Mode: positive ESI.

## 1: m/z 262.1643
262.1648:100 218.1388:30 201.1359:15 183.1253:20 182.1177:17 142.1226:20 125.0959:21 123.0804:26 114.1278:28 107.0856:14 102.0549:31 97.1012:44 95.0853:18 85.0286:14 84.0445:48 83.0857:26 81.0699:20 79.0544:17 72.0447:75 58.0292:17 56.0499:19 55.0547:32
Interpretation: Tentative composition C12H24NO5+. (p = 0.53). Eluted at 2.0 min.
Assigned peaks: 55.0547 C4H7+; 56.0499 C3H6N+; 58.0292 C2H4NO+; 72.0447 C3H6NO+; 79.0544 C6H7+; 81.0699 C6H9+; 83.0857 C6H11+; 84.0445 C4H6NO+; 85.0286 C4H5O2+; 95.0853 C7H11+; 97.1012 C7H13+; 102.0549 C4H8NO2+; 107.0856 C8H11+; 114.1278 C7H16N+; 123.0804 C8H11O+; 125.0959 C8H13O+; 142.1226 C8H16NO+; 182.1177 C10H16NO2+ (C2H8O3 lost); 218.1388 C10H20NO4+ (C2H4O lost); 262.1648 C12H24NO5+ (precursor)

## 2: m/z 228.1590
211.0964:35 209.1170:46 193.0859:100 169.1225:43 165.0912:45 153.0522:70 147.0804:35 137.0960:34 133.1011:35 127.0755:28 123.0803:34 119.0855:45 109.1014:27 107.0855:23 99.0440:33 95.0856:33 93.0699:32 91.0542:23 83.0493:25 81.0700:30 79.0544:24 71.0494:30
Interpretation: Ion C12H22NO3+, likely [M+NH4]+ of C12H18O3; structure open. (p = 0.77). Eluted at 2.2 min.
Assigned peaks: 71.0494 C4H7O+; 79.0544 C6H7+; 81.0700 C6H9+; 83.0493 C5H7O+; 91.0542 C7H7+; 93.0699 C7H9+; 95.0856 C7H11+; 99.0440 C5H7O2+; 107.0855 C8H11+; 109.1014 C8H13+; 119.0855 C9H11+; 123.0803 C8H11O+; 127.0755 C7H11O2+; 133.1011 C10H13+ (C2H9NO3 lost); 137.0960 C9H13O+ (C3H9NO2 lost); 147.0804 C10H11O+ (C2H11NO2 lost); 165.0912 C10H13O2+ (C2H9NO lost); 169.1225 C10H17O2+ (C2H5NO lost)

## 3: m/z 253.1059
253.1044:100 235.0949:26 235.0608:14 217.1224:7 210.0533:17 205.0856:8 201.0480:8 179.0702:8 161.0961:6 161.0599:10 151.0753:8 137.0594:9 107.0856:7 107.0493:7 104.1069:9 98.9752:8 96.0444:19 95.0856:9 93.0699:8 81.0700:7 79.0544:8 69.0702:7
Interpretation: Tentative composition C11H18NaO5+. Another ion of the same compound would help confirm this. (p = 0.82). Eluted at 2.1 min.
Assigned peaks: 69.0702 C5H9+; 79.0544 C6H7+; 81.0700 C6H9+; 93.0699 C7H9+; 95.0856 C7H11+; 107.0493 C7H7O+; 107.0856 C8H11+; 137.0594 C8H9O2+; 151.0753 C9H11O2+; 161.0599 C10H9O2+ (CH9NaO3 lost); 161.0961 C11H13O+ (H5NaO4 lost); 179.0702 C10H11O3+ (CH7NaO2 lost); 235.0949 C11H16NaO4+ (H2O lost); 253.1044 C11H18NaO5+ (precursor)

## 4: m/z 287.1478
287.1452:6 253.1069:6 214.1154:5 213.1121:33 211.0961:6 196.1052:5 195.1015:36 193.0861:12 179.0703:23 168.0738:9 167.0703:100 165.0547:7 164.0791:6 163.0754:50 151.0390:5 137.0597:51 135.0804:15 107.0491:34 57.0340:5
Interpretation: [M+H]+ of C14H22O6; best candidate, uncertain: COc1cc(CCCO)cc(OC)c1OC(CO)CO. Class: Benzene and substituted derivatives. (p = 0.64). Eluted at 2.0 min.
Structure candidates for C14H22O6 [M+H]+, most likely first: COc1cc(CCCO)cc(OC)c1OC(CO)CO 0.64; not listed 0.36
Assigned peaks: 57.0340 C3H5O+; 107.0491 C7H7O+; 135.0804 C9H11O+; 137.0597 C8H9O2+; 151.0390 C8H7O3+; 167.0703 C9H11O3+; 193.0861 C11H13O3+ (C3H10O3 lost); 195.1015 C11H15O3+ (C3H8O3 lost); 211.0961 C11H15O4+ (C3H8O2 lost); 213.1121 C11H17O4+ (C3H6O2 lost); 253.1069 C13H17O5+ (CH6O lost)

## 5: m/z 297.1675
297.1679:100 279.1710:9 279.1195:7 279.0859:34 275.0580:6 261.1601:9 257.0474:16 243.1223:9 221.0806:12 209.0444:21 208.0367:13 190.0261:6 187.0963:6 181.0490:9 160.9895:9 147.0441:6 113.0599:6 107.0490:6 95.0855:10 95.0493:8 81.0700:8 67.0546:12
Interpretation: Tentative composition C16H25O5+. The call may need more than this one scan. Eluted at 2.1 min.

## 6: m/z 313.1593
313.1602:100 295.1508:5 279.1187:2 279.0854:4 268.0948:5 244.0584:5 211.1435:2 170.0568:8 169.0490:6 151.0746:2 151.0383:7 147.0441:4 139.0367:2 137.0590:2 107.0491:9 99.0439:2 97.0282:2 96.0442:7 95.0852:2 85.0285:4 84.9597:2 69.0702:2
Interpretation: Neutral losses: H2O to 295.1508. Fragments with one fitting formula: 95.0852 C7H11+, 85.0285 C4H5O2+, 69.0702 C5H9+. Eluted at 2.1 min.

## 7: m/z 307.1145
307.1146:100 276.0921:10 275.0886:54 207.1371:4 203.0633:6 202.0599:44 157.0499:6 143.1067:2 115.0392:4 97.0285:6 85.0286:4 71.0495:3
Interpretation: Ion C14H20NaO6+, likely [M+Na]+ of C14H20O6; structure open. (p = 0.81). Eluted at 2.0 min.
Assigned peaks: 71.0495 C4H7O+; 85.0286 C4H5O2+; 97.0285 C5H5O2+; 115.0392 C5H7O3+; 143.1067 C8H15O2+; 157.0499 C7H9O4+; 202.0599 C10H11NaO3+•; 275.0886 C13H16NaO5+ (CH4O lost); 307.1146 C14H20NaO6+ (precursor)

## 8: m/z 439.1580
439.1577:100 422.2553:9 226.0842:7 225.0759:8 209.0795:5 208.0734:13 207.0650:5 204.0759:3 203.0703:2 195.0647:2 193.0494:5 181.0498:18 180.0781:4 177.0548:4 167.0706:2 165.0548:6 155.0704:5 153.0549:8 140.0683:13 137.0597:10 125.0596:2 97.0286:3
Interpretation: Ion C21H27O10+, likely [M+H]+ of C21H26O10; structure open. (p = 0.81). Eluted at 2.0 min.
Assigned peaks: 97.0286 C5H5O2+; 125.0596 C7H9O2+; 137.0597 C8H9O2+; 153.0549 C8H9O3+; 155.0704 C8H11O3+; 165.0548 C9H9O3+; 167.0706 C9H11O3+; 177.0548 C10H9O3+; 180.0781 C10H12O3+•; 181.0498 C9H9O4+; 193.0494 C10H9O4+; 195.0647 C10H11O4+; 203.0703 C12H11O3+; 207.0650 C11H11O4+; 208.0734 C11H12O4+•; 225.0759 C11H13O5+; 226.0842 C11H14O5+•; 439.1577 C21H27O10+ (precursor)

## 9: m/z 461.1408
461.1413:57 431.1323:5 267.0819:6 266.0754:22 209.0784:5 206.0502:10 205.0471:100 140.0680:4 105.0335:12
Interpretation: Ion C21H26NaO10+, likely [M+Na]+ of C21H26O10; structure open. (p = 0.85). Eluted at 2.0 min.
Structure candidates for C21H26O10 [M+Na]+, most likely first: COc1cc(C(=O)C(CO)Oc2c(OC)cc(C(O)C(O)CO)cc2OC)ccc1O (in silico) 0.23; not listed 0.77
Assigned peaks: 105.0335 C7H5O+; 205.0471 C9H10NaO4+; 209.0784 C9H14NaO4+; 266.0754 C11H15NaO6+•; 431.1323 C20H24NaO9+ (CH2O lost); 461.1413 C21H26NaO10+ (precursor)

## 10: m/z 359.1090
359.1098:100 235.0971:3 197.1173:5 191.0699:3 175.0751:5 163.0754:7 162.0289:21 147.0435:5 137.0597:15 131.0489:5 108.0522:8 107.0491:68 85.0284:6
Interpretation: Fragments with one fitting formula: 85.0284 C4H5O2+. Tentative formulas, best first: C15H23N2O4S2+, score 0.13. Eluted at 2.0 min.

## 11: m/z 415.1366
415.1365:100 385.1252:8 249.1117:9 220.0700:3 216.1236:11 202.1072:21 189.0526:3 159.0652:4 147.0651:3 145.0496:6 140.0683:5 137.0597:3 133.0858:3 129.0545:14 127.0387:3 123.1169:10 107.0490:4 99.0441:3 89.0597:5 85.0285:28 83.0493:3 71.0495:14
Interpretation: Tentative composition C20H24NaO8+. This scan alone may not settle the call. (p = 0.76). Eluted at 2.1 min.
Assigned peaks: 71.0495 C4H7O+; 83.0493 C5H7O+; 85.0285 C4H5O2+; 89.0597 C4H9O2+; 99.0441 C5H7O2+; 107.0490 C7H7O+; 123.1169 C9H15+; 127.0387 C6H7O3+; 129.0545 C6H9O3+; 133.0858 C6H13O3+; 137.0597 C8H9O2+; 145.0496 C6H9O4+; 147.0651 C6H11O4+; 159.0652 C7H11O4+; 189.0526 C9H10NaO3+; 220.0700 C10H13NaO4+•; 249.1117 C14H17O4+; 385.1252 C19H22NaO7+ (CH2O lost); 415.1365 C20H24NaO8+ (precursor)

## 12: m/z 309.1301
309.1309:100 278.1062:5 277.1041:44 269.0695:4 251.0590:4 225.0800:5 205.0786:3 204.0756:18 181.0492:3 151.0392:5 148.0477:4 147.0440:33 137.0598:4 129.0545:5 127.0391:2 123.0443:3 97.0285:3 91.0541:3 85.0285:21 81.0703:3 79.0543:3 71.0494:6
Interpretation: Tentative composition C14H22NaO6+. (p = 0.59). Eluted at 2.1 min.
Assigned peaks: 71.0494 C4H7O+; 79.0543 C6H7+; 81.0703 C6H9+; 85.0285 C4H5O2+; 91.0541 C7H7+; 97.0285 C5H5O2+; 123.0443 C7H7O2+; 127.0391 C6H7O3+; 129.0545 C6H9O3+; 137.0598 C8H9O2+; 147.0440 C9H7O2+; 151.0392 C8H7O3+; 181.0492 C9H9O4+; 204.0756 C10H13NaO3+•; 277.1041 C13H18NaO5+ (CH4O lost); 309.1309 C14H22NaO6+ (precursor)

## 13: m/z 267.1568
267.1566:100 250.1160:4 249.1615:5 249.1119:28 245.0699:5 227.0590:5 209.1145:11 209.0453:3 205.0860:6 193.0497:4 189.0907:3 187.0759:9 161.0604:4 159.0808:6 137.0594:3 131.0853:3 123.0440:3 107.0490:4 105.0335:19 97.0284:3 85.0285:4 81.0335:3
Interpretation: Fragments with one fitting formula: 85.0285 C4H5O2+. Eluted at 2.0 min.

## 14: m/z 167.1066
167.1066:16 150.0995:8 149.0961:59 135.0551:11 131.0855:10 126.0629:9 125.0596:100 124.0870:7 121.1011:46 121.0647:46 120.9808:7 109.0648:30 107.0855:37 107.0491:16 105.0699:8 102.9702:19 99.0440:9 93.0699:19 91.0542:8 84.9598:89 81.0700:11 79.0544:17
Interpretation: Ion C10H15O2+, likely [M+H]+ of C10H14O2; structure open. (p = 0.85). Eluted at 2.1 min.
Assigned peaks: 79.0544 C6H7+ (C4H8O2 lost); 81.0700 C6H9+ (C4H6O2 lost); 91.0542 C7H7+ (C3H8O2 lost); 93.0699 C7H9+ (C3H6O2 lost); 99.0440 C5H7O2+ (C5H8 lost); 105.0699 C8H9+ (C2H6O2 lost); 107.0491 C7H7O+ (C3H8O lost); 107.0855 C8H11+ (C2H4O2 lost); 109.0648 C7H9O+ (C3H6O lost); 121.0647 C8H9O+ (C2H6O lost); 121.1011 C9H13+ (CH2O2 lost); 125.0596 C7H9O2+ (C3H6 lost); 131.0855 C10H11+ (2 H2O lost); 149.0961 C10H13O+ (H2O lost); 167.1066 C10H15O2+ (precursor)

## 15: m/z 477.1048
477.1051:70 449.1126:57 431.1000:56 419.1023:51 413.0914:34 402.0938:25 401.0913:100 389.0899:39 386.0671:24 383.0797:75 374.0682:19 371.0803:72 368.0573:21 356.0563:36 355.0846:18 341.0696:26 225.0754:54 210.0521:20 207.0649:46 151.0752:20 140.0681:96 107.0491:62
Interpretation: Neutral losses: CO to 449.1126, CH2O2 to 431.1000, CH2O2 + H2O to 413.0914. Eluted at 2.1 min.

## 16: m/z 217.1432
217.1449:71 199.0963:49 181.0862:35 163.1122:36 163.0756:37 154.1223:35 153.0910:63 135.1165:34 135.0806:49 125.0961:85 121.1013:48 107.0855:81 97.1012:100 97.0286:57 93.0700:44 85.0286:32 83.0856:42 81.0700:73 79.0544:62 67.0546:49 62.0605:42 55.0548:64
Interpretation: Ion C11H21O4+, likely [M+H]+ of C11H20O4; structure open. (p = 0.85). Eluted at 2.2 min.
Structure candidates for C11H20O4 [M+H]+, most likely first: Undecanedioic acid, O=C(O)CCCCCCCCCC(=O)O 0.17; 4-hydroxy-7-[(2R)-2-hydroxybutyl]-3-methyloxepan-2-one, CCC(O)CC1CCC(O)C(C)C(=O)O1 0.04; not listed 0.79
Assigned peaks: 55.0548 C4H7+; 67.0546 C5H7+; 79.0544 C6H7+; 81.0700 C6H9+; 83.0856 C6H11+; 85.0286 C4H5O2+; 93.0700 C7H9+; 97.0286 C5H5O2+; 97.1012 C7H13+; 107.0855 C8H11+; 121.1013 C9H13+ (C2H8O4 lost); 125.0961 C8H13O+ (C3H8O3 lost); 135.0806 C9H11O+ (C2H10O3 lost); 135.1165 C10H15+ (CH6O4 lost); 153.0910 C9H13O2+ (C2H8O2 lost); 163.1122 C11H15O+ (3 H2O lost); 217.1449 C11H21O4+ (precursor)

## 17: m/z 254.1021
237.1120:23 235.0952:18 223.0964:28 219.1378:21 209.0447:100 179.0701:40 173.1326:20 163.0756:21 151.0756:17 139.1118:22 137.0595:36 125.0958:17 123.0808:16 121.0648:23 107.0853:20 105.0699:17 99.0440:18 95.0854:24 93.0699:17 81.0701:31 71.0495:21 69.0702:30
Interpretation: Tentative composition C12H16NO5+. (p = 0.82). Eluted at 2.0 min.
Assigned peaks: 69.0702 C5H9+; 71.0495 C4H7O+; 81.0701 C6H9+; 93.0699 C7H9+; 95.0854 C7H11+; 99.0440 C5H7O2+; 105.0699 C8H9+; 107.0853 C8H11+; 121.0648 C8H9O+; 123.0808 C8H11O+; 125.0958 C8H13O+; 137.0595 C8H9O2+; 139.1118 C9H15O+; 151.0756 C9H11O2+; 163.0756 C10H11O2+ (C2H5NO3 lost); 179.0701 C10H11O3+ (C2H5NO2 lost); 209.0447 C10H9O5+ (C2H7N lost)

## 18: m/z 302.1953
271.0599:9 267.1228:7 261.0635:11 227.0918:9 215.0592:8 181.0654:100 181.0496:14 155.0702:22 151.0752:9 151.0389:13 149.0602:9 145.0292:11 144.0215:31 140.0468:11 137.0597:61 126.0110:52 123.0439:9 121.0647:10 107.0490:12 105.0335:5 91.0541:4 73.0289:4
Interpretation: Tentative composition C15H28NO5+. This scan alone may not settle the call. Eluted at 2.0 min.

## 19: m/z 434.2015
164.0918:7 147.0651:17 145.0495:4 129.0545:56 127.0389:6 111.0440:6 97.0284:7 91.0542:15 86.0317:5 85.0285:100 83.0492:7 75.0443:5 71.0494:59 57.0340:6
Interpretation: Tentatively CC1OC(OC2C(OCc3ccccc3)OC(CO)C(O)C2O)C(O)C(O)C1O or a related isomer (C19H28O10, [M+NH4]+). (p = 0.52). Eluted at 2.0 min.
Structure candidates for C19H28O10 [M+NH4]+, most likely first: hydrangeifolin I, CC1OC(OCC2OC(OCc3ccccc3)C(O)C(O)C2O)C(O)C(O)C1O 0.15; CC1OC(OC2C(OCc3ccccc3)OC(CO)C(O)C2O)C(O)C(O)C1O 0.12; not listed 0.73
Assigned peaks: 57.0340 C3H5O+; 71.0494 C4H7O+; 75.0443 C3H7O2+; 83.0492 C5H7O+; 85.0285 C4H5O2+; 91.0542 C7H7+; 97.0284 C5H5O2+; 111.0440 C6H7O2+; 127.0389 C6H7O3+; 129.0545 C6H9O3+; 145.0495 C6H9O4+; 147.0651 C6H11O4+; 164.0918 C6H14NO4+

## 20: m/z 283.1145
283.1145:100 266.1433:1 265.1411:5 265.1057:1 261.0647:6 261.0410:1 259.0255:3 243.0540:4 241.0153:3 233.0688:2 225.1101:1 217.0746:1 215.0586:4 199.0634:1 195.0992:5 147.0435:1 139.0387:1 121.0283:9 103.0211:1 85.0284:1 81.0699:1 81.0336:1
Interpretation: Tentative composition C12H20NaO6+. This scan alone may not settle the call. Eluted at 2.0 min.

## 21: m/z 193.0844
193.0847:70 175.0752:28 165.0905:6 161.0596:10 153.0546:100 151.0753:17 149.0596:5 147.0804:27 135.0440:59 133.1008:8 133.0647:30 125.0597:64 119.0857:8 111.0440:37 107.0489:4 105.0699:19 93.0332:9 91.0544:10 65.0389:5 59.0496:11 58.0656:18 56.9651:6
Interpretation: Tentative composition C11H13O3+. This scan alone may not settle the call. (p = 0.70). Eluted at 2.1 min.
Assigned peaks: 59.0496 C3H7O+; 65.0389 C5H5+; 91.0544 C7H7+; 93.0332 C6H5O+; 105.0699 C8H9+ (C3H4O3 lost); 107.0489 C7H7O+ (C4H6O2 lost); 111.0440 C6H7O2+ (C5H6O lost); 119.0857 C9H11+ (C2H2O3 lost); 125.0597 C7H9O2+ (C4H4O lost); 133.0647 C9H9O+ (C2H4O2 lost); 135.0440 C8H7O2+ (C3H6O lost); 147.0804 C10H11O+ (CH2O2 lost); 149.0596 C9H9O2+ (C2H4O lost); 151.0753 C9H11O2+ (C2H2O lost); 153.0546 C8H9O3+ (C3H4 lost); 161.0596 C10H9O2+ (CH4O lost); 165.0905 C10H13O2+ (CO lost); 175.0752 C11H11O2+ (H2O lost); 193.0847 C11H13O3+ (precursor)

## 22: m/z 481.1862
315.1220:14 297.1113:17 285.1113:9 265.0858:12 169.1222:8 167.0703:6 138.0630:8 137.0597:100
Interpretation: Tentative composition C27H29O8+. (p = 0.86). Eluted at 2.2 min.
Assigned peaks: 137.0597 C8H9O2+; 167.0703 C9H11O3+; 169.1222 C10H17O2+; 265.0858 C17H13O3+; 285.1113 C17H17O4+; 297.1113 C18H17O4+; 315.1220 C18H19O5+

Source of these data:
Sample origin: Mus musculus
Instrument: Q Exactive
Preparation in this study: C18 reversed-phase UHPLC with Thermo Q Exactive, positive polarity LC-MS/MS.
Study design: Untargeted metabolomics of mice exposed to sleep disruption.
Strain: C57BL/6N
Treatment: sleep disruption (group not specified)
Method: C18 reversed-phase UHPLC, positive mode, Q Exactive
Data set: ONR MouseStudy
